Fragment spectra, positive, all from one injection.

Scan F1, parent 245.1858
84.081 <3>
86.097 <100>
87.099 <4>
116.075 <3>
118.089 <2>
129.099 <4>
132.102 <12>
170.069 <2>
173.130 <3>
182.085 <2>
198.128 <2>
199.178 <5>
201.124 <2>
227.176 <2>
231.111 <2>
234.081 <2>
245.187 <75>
Tentatively Leucylleucine, CC(C)CC(N)C(=O)NC(CC(C)C)C(=O)O or a related isomer (C12H24N2O3, [M+H]+). Estimated probability 0.51. Elutes at 1.8 min.
Assigned peaks: 86.097 = C5H12N+; 132.102 = C6H14NO2+; 245.187 = precursor
Possible structures for C12H24N2O3 [M+H]+ (probability): Leucylleucine, CC(C)CC(N)C(=O)NC(CC(C)C)C(=O)O 0.51; H-Leu-Ile-OH, CCC(C)C(NC(=O)C(N)CC(C)C)C(=O)O 0.07; H-Ile-Leu-OH, CCC(C)C(N)C(=O)NC(CC(C)C)C(=O)O 0.04; something else 0.38

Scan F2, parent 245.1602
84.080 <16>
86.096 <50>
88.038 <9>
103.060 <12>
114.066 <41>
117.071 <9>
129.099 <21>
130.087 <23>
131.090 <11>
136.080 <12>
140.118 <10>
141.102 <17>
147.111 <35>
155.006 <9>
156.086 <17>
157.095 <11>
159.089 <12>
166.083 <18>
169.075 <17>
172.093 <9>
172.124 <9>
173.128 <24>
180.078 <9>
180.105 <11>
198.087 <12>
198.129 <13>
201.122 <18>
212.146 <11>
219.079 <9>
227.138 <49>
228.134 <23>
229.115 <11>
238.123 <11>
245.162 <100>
Ion formula probably C10H21N4O3+. A better scan would help confirm this. Elutes at 1.7 min.

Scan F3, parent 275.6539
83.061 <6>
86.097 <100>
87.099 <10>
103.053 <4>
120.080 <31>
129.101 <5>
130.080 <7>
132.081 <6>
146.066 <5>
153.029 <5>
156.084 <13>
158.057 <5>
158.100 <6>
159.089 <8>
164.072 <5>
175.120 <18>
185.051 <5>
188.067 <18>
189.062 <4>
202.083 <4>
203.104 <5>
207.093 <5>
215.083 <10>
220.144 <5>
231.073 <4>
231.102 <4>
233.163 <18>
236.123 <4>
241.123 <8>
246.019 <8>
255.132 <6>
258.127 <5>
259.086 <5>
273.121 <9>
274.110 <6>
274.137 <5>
No confident match or formula. Elutes at 1.8 min.

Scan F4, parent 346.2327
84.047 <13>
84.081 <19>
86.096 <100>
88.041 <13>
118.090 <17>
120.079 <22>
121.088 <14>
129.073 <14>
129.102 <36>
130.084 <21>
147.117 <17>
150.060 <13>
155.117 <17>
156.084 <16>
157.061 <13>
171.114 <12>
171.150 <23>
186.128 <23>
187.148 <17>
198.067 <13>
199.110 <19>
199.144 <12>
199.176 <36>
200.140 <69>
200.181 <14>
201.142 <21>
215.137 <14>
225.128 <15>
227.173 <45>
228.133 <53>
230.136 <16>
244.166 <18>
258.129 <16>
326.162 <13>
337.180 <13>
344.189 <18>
Ion formula probably C16H32N3O5+. A better scan would help confirm this. Estimated probability 0.61. Elutes at 1.8 min.
Assigned peaks: 84.081 = C5H10N+; 86.096 = C5H12N+; 129.102 = C6H13N2O+; 147.117 = C11H15+; 155.117 = C8H15N2O+; 157.061 = C6H9N2O3+; 171.114 = C8H15N2O2+; 171.150 = C9H19N2O+; 186.128 = C13H16N+; 187.148 = C14H19+; 199.110 = C9H15N2O3+; 199.144 = C10H19N2O2+; 200.140 = C9H18N3O2+; 228.133 = C10H18N3O3+; 244.166 = C11H22N3O3+
Possible structures for C16H31N3O5 [M+H]+ (probability): Ile-Ile-Thr, CCC(C)C(N)C(=O)NC(C(=O)NC(C(=O)O)C(C)O)C(C)CC 0.05; Leu-Ile-Thr, CCC(C)C(NC(=O)C(N)CC(C)C)C(=O)NC(C(=O)O)C(C)O 0.04; Leu-Leu-Thr, CC(C)CC(N)C(=O)NC(CC(C)C)C(=O)NC(C(=O)O)C(C)O 0.03; something else 0.88

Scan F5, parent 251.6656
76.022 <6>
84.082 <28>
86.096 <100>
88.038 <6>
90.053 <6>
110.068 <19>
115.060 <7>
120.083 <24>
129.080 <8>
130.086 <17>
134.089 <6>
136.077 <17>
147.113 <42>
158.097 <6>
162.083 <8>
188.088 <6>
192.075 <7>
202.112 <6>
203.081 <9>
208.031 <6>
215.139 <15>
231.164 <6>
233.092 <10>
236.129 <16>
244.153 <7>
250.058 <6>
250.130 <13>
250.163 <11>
No confident match or formula. Elutes at 1.7 min.

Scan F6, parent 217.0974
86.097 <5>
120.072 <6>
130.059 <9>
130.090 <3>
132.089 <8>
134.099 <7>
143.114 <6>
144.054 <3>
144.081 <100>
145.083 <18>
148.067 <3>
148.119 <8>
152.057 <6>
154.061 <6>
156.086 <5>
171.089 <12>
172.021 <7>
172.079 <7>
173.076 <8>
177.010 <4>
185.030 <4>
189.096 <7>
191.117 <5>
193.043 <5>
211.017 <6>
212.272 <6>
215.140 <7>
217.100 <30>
C12H13N2O2+; most likely C12H12N2O2 as [M+H]+. No structure assigned. Estimated probability 0.87. Elutes at 1.8 min.
Assigned peaks: 144.081 = C10H10N+

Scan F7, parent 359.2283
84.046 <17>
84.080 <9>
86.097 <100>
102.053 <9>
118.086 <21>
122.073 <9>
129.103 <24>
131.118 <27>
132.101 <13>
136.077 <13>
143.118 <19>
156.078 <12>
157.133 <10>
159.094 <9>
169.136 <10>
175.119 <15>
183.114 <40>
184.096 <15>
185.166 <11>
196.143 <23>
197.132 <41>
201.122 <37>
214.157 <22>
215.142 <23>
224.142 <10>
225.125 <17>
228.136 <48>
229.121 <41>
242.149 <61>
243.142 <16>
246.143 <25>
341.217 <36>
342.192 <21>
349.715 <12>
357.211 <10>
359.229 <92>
Ion formula probably C16H31N4O5+. Estimated probability 0.63. Elutes at 1.9 min.
Assigned peaks: 84.080 = C5H10N+; 86.097 = C5H12N+; 118.086 = C5H12NO2+; 129.103 = C6H13N2O+; 131.118 = C6H15N2O+; 136.077 = C8H10NO+; 143.118 = C7H15N2O+; 156.078 = C6H10N3O2+; 157.133 = C8H17N2O+; 175.119 = C6H15N4O2+; 183.114 = C9H15N2O2+; 185.166 = C10H21N2O+; 201.122 = C9H17N2O3+; 225.125 = C11H17N2O3+; 228.136 = C10H18N3O3+; 242.149 = C11H20N3O3+; 246.143 = C10H20N3O4+; 341.217 = C16H29N4O4+; 359.229 = precursor
Possible structures for C16H30N4O5 [M+H]+ (probability): Leu-Gln-Val, CC(C)CC(N)C(=O)NC(CCC(N)=O)C(=O)NC(C(=O)O)C(C)C 0.07; Ile-Asn-Ile, CCC(C)C(N)C(=O)NC(CC(N)=O)C(=O)NC(C(=O)O)C(C)CC 0.06; Leu-Asn-Ile, CCC(C)C(NC(=O)C(CC(N)=O)NC(=O)C(N)CC(C)C)C(=O)O 0.06; Ile-Asn-Leu, CCC(C)C(N)C(=O)NC(CC(N)=O)C(=O)NC(CC(C)C)C(=O)O 0.06; something else 0.75

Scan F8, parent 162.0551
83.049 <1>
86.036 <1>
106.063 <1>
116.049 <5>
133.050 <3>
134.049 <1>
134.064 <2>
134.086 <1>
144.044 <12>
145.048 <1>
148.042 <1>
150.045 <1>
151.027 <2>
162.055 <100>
C9H8NO2+; most likely C9H7NO2 as [M+H]+. No structure assigned. Likely class: Quinolines and derivatives. A better scan would help confirm this. Estimated probability 0.87. Elutes at 1.8 min.
Assigned peaks: 116.049 = C8H6N+; 144.044 = C9H6NO+; 162.055 = precursor
Possible structures for C9H7NO2 [M+H]+ (probability): Quinoline-4,8-diol, Oc1ccnc2c(O)cccc12 0.06; quinoline-2,6-diol, Oc1ccc2nc(O)ccc2c1 0.04; 1,5-isoquinolinediol, O=c1[nH]ccc2c(O)cccc12 0.04; 4,6-Dihydroxyquinoline, O=c1cc[nH]c2ccc(O)cc12 0.03; something else 0.83

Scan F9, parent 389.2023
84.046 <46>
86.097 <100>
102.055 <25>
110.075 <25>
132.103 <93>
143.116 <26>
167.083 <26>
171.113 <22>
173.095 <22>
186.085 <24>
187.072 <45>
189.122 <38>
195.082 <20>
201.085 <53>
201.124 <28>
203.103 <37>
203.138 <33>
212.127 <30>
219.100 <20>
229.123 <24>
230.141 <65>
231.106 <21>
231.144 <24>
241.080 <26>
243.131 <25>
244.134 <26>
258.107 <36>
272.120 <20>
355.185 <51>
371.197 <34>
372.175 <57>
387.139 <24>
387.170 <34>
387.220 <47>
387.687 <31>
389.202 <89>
Ion formula probably C16H29N4O7+. Estimated probability 0.81. Elutes at 1.7 min.
Assigned peaks: 84.046 = C4H6NO+; 86.097 = C5H12N+; 102.055 = C4H8NO2+; 132.103 = C6H14NO2+; 167.083 = C8H11N2O2+; 171.113 = C8H15N2O2+; 187.072 = C7H11N2O4+; 189.122 = C8H17N2O3+; 195.082 = C14H11O+; 201.124 = C9H17N2O3+; 203.103 = C8H15N2O4+; 203.138 = C9H19N2O3+; 241.080 = C5H13N4O7+; 243.131 = C6H19N4O6+; 244.134 = C15H18NO2+; 258.107 = C10H16N3O5+; 372.175 = C16H26N3O7+; 389.202 = precursor

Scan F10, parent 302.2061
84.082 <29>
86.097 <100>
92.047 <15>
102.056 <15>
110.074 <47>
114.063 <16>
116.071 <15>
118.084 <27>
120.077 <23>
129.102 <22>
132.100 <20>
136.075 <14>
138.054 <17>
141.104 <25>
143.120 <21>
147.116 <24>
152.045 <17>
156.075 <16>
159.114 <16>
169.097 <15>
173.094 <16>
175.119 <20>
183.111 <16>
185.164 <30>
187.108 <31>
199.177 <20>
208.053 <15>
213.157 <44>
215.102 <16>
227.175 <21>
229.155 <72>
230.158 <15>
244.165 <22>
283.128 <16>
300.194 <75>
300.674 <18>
Ion formula probably C14H28N3O4+. A better scan would help confirm this. Estimated probability 0.72. Elutes at 1.7 min.
Assigned peaks: 86.097 = C5H12N+; 102.056 = C4H8NO2+; 116.071 = C5H10NO2+; 120.077 = C3H10N3O2+; 129.102 = C6H13N2O+; 136.075 = C8H10NO+; 138.054 = C7H8NO2+; 147.116 = C11H15+; 152.045 = C6H6N3O2+; 159.114 = C7H15N2O2+; 169.097 = C8H13N2O2+; 185.164 = C10H21N2O+; 187.108 = C8H15N2O3+; 215.102 = C9H15N2O4+; 227.175 = C12H23N2O2+; 229.155 = C11H21N2O3+; 244.165 = C11H22N3O3+
Possible structures for C14H27N3O4 [M+H]+ (probability): Ala-Leu-Val, CC(C)CC(NC(=O)C(C)N)C(=O)NC(C(=O)O)C(C)C 0.11; Ala-Ile-Val, CCC(C)C(NC(=O)C(C)N)C(=O)NC(C(=O)O)C(C)C 0.06; something else 0.83

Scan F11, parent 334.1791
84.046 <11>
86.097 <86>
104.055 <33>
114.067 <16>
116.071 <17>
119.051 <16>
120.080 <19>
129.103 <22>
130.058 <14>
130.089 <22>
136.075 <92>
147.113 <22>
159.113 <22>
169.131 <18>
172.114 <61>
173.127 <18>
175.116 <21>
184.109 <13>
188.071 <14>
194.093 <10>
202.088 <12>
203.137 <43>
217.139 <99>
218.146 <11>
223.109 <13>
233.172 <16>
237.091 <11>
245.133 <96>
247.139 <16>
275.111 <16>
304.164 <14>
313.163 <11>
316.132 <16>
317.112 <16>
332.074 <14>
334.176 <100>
By mass alone: 116.071 C5H10NO2+, 86.097 C5H12N+, 84.046 C4H6NO+. Commonly read as 86.097 (leucine or isoleucine immonium), though other structures fit. Tentative formulas, best first: C14H28N3O4S+, score 0.08. Elutes at 1.8 min.

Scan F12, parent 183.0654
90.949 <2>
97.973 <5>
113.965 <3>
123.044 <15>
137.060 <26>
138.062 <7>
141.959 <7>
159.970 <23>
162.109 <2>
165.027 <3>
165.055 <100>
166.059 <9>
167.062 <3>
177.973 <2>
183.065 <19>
Ion formula probably C9H11O4+. Another ion of the same compound would help confirm this. Estimated probability 0.57. Elutes at 1.7 min.
Assigned peaks: 123.044 = C7H7O2+; 137.060 = C8H9O2+; 165.055 = C9H9O3+; 183.065 = precursor

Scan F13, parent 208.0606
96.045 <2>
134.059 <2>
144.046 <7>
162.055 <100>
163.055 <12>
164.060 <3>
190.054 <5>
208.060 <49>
C10H10NO4+; most likely C10H9NO4 as [M+H]+. No structure assigned. A better scan would help confirm this. Estimated probability 0.88. Elutes at 1.8 min.
Assigned peaks: 144.046 = C9H6NO+; 162.055 = C9H8NO2+; 208.060 = precursor
Possible structures for C10H9NO4 [M+H]+ (probability): 2-(7-hydroxy-2-oxo-1,3-dihydroindol-3-yl)acetic acid, O=C(O)CC1C(=O)Nc2c(O)cccc21 0.11; 2-(6-hydroxy-2-oxo-1,3-dihydroindol-3-yl)acetic acid, O=C(O)CC1C(=O)Nc2cc(O)ccc21 0.04; something else 0.85

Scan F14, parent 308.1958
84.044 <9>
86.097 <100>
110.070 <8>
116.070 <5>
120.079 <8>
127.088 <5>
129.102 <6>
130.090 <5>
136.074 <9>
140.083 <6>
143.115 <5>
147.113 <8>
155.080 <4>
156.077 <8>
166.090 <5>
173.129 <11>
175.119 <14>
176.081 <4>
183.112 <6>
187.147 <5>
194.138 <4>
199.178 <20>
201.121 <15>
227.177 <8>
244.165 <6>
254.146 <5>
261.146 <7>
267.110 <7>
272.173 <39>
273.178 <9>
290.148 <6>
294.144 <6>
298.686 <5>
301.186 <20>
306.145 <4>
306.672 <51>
By mass alone: 127.088 C6H11N2O+, 116.070 C5H10NO2+, 86.097 C5H12N+. Commonly read as 86.097 (leucine or isoleucine immonium), though other structures fit. Elutes at 1.8 min.

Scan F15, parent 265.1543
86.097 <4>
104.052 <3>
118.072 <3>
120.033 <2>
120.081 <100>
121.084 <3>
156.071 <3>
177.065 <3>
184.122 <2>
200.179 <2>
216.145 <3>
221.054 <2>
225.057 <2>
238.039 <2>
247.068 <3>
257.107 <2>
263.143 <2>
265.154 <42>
[M+H]+ of C14H20N2O3; probably Phenylalanylvaline, CC(C)C(NC(=O)C(N)Cc1ccccc1)C(=O)O or a near isomer. A better scan would help confirm this. Estimated probability 0.75. Elutes at 1.8 min.
Assigned peaks: 86.097 = C5H12N+; 120.081 = C8H10N+; 265.154 = precursor
Possible structures for C14H20N2O3 [M+H]+ (probability): Phenylalanylvaline, CC(C)C(NC(=O)C(N)Cc1ccccc1)C(=O)O 0.75; something else 0.25

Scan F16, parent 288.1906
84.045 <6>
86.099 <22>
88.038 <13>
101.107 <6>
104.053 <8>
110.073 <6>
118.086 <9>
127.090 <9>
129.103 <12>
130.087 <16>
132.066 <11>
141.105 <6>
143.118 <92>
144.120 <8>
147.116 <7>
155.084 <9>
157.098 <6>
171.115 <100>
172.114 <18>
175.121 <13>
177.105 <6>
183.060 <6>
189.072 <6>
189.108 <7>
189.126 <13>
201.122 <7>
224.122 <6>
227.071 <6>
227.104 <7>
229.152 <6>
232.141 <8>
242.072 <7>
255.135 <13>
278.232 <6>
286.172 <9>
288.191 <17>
Ion formula probably C13H26N3O4+. A better scan would help confirm this. Estimated probability 0.63. Elutes at 1.6 min.
Assigned peaks: 84.045 = C4H6NO+; 88.038 = C3H6NO2+; 101.107 = C5H13N2+; 118.086 = C5H12NO2+; 129.103 = C6H13N2O+; 130.087 = C6H12NO2+; 132.066 = C5H10NO3+; 143.118 = C7H15N2O+; 147.116 = C11H15+; 157.098 = C7H13N2O2+; 288.191 = precursor
Possible structures for C13H25N3O4 [M+H]+ (probability): Leu-Gly-Val, CC(C)CC(N)C(=O)NCC(=O)NC(C(=O)O)C(C)C 0.15; Ile-Gly-Val, CCC(C)C(N)C(=O)NCC(=O)NC(C(=O)O)C(C)C 0.09; something else 0.76

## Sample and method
Sample origin: Mus musculus
MS platform: Bruker impact HD (Q-TOF)
Preparation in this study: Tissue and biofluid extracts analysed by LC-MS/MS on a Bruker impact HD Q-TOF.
Run details: time: embryonic day 17.5; treatment: poly(I:C) (maternal immune stimulation)
Project: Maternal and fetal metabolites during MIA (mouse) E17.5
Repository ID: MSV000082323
